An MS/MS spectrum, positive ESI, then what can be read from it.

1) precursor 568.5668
strong (>30%): 283.263 [C18H35O2+] 284.295 [C18H38NO+] 312.327 [C20H42NO+] 550.557 [C36H72NO2+ loss of H2O] 568.568 [C36H74NO3+ (precursor)]
medium (5-30%): 57.071 [C4H9+] 59.061 70.066 [C4H8N+] 71.086 [C5H11+] 88.076 [C4H10NO+] 102.092 [C5H12NO+] 266.284 [C18H36N+] 311.294 [C20H39O2+] 551.560
Identity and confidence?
C36H74NO3+; most likely C36H73NO3 as [M+H]+. No structure assigned. Observed at 13.7 min.

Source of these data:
Source: Homo sapiens
Acquired on: Q-Exactive
Preparation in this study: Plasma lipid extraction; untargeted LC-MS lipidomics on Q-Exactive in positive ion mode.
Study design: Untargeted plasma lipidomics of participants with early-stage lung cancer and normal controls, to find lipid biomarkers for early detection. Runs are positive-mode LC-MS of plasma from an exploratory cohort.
Sample metadata: clinical group: early-stage lung cancer; material: plasma; method: positive mode LC-MS, Q-Exactive
Study: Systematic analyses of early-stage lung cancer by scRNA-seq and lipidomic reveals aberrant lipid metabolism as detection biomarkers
